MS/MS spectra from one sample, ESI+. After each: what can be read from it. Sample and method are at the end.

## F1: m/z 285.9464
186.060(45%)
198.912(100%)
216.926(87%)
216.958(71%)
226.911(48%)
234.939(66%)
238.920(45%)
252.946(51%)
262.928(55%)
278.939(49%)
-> Likely inorganic or metal-containing ion. Observed at 802 s.

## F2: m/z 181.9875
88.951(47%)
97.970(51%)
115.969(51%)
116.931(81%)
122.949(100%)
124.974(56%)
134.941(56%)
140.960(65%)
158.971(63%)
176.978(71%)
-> Likely inorganic or metal-containing ion. Observed at 822 s.

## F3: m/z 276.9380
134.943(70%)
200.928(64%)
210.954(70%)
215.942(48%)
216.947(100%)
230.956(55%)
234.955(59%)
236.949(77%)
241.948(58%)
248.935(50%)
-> Likely inorganic or metal-containing ion. Observed at 821 s.

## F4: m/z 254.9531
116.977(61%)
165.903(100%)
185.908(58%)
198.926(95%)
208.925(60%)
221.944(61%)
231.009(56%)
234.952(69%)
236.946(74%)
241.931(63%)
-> Likely inorganic or metal-containing ion. Observed at 829 s.

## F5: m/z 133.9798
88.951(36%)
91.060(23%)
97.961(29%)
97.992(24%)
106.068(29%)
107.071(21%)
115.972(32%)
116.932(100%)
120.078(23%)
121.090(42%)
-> Likely inorganic or metal-containing ion. This scan alone may not settle the call. Observed at 833 s.

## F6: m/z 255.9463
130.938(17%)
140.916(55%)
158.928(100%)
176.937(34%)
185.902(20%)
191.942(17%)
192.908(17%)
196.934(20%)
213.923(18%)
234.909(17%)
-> Likely inorganic or metal-containing ion. Observed at 799 s.

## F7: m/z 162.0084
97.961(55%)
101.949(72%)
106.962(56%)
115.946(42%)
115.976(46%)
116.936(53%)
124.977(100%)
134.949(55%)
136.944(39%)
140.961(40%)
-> Likely inorganic or metal-containing ion. Observed at 829 s.

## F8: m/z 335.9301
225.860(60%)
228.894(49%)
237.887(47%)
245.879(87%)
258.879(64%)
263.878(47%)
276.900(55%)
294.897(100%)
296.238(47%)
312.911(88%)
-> Likely inorganic or metal-containing ion. Observed at 813 s.

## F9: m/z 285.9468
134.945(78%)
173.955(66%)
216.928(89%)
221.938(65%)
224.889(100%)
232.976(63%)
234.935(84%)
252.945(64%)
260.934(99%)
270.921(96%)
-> Likely inorganic or metal-containing ion. Observed at 810 s.

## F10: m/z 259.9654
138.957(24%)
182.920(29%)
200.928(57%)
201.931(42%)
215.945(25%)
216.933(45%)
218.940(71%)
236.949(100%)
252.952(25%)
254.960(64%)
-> Likely inorganic or metal-containing ion. Observed at 828 s.

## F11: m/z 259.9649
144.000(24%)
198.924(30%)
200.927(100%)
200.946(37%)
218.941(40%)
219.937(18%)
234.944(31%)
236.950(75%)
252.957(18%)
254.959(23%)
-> Likely inorganic or metal-containing ion. Observed at 836 s.

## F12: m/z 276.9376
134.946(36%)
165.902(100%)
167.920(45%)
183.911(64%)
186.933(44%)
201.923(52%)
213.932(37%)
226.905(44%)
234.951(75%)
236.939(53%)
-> Likely inorganic or metal-containing ion. Observed at 827 s.

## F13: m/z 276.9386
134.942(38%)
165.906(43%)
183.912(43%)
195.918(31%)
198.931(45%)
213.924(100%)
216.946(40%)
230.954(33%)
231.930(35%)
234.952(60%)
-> Likely inorganic or metal-containing ion. Observed at 834 s.

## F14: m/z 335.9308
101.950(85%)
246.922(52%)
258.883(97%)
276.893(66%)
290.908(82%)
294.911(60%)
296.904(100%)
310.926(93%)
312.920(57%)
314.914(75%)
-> Likely inorganic or metal-containing ion. Observed at 824 s.

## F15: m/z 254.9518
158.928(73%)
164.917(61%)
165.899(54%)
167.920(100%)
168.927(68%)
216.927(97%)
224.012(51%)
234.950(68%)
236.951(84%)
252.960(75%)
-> Likely inorganic or metal-containing ion. Observed at 828 s.

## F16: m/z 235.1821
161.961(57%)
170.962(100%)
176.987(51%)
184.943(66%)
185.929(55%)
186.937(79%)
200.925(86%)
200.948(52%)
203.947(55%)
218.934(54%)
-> Best ion formula, uncertain: C14H23N2O+. Much of the strong signal is not assigned to this ion. Observed at 837 s.

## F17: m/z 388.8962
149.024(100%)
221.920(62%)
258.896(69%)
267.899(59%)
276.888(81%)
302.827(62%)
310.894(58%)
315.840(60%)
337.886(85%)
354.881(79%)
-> Likely inorganic or metal-containing ion. Observed at 827 s.

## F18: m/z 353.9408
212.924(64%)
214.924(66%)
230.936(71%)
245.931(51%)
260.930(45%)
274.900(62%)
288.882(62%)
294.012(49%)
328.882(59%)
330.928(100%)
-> Likely inorganic or metal-containing ion. Observed at 830 s.

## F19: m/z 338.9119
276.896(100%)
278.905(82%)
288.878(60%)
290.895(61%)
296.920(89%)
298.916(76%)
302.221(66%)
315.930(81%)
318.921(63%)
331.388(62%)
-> Likely inorganic or metal-containing ion. Observed at 825 s.

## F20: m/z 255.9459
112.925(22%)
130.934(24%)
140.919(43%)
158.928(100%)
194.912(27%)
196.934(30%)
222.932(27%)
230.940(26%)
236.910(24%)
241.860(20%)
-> Likely inorganic or metal-containing ion. Observed at 800 s.

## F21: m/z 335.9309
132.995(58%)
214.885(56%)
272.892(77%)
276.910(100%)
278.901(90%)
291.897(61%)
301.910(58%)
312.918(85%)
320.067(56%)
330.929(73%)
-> Likely inorganic or metal-containing ion. Observed at 841 s.

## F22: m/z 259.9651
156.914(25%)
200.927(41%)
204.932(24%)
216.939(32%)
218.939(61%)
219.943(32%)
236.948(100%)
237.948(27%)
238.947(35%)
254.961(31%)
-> Likely inorganic or metal-containing ion. Observed at 811 s.

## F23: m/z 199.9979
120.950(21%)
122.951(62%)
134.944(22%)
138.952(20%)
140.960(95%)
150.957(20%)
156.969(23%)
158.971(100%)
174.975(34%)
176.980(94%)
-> Likely inorganic or metal-containing ion. Observed at 836 s.

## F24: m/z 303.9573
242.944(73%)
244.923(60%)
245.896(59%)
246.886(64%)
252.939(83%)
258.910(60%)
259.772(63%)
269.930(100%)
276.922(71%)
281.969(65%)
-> Likely inorganic or metal-containing ion. Observed at 808 s.

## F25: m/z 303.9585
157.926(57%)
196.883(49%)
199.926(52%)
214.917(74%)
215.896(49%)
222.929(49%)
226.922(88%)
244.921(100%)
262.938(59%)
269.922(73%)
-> Likely inorganic or metal-containing ion. Observed at 809 s.

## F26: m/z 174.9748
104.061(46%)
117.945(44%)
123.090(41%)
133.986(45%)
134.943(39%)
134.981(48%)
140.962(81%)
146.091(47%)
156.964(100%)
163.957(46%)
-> Likely inorganic or metal-containing ion. Observed at 829 s.

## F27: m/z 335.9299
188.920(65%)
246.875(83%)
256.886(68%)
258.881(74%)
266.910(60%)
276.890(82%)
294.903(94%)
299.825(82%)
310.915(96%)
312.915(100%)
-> Likely inorganic or metal-containing ion. Observed at 803 s.

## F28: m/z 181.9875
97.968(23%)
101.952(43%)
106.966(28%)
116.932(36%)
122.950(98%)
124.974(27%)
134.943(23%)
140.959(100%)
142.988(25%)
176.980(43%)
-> Likely inorganic or metal-containing ion. Observed at 819 s.

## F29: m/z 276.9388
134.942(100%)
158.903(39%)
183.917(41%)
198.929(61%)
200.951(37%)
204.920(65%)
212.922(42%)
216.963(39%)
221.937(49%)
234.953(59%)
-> Likely inorganic or metal-containing ion. Observed at 815 s.

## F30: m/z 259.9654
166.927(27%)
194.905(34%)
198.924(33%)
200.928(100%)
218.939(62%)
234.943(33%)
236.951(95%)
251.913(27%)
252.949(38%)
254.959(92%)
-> Likely inorganic or metal-containing ion. Observed at 823 s.

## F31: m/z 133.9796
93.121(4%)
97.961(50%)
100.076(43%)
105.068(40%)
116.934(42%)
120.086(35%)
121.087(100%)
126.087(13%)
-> Likely inorganic or metal-containing ion. This scan alone may not settle the call. Observed at 828 s.

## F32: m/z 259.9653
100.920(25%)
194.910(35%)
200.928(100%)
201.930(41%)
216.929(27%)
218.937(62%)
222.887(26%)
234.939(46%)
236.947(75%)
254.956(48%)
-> Likely inorganic or metal-containing ion. Observed at 810 s.

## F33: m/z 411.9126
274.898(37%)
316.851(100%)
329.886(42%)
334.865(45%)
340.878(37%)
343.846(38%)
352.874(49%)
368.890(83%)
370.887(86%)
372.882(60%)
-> Likely inorganic or metal-containing ion. Observed at 813 s.

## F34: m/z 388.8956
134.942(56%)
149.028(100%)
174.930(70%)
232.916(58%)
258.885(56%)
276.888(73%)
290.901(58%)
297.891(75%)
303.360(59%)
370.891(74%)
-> Likely inorganic or metal-containing ion. Observed at 811 s.

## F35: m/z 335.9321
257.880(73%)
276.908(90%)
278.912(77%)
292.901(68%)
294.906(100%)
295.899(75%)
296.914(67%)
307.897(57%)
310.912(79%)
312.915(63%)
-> Likely inorganic or metal-containing ion. Observed at 826 s.

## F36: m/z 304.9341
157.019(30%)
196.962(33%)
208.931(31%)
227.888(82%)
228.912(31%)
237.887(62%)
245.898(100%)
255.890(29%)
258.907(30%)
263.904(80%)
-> Likely inorganic or metal-containing ion. Observed at 832 s.

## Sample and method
Organism or sample type: Homo sapiens
Acquired on: maXis
Preparation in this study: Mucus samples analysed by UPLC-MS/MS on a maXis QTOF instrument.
Material: sinus mucus
Title: CF sinusitis samples
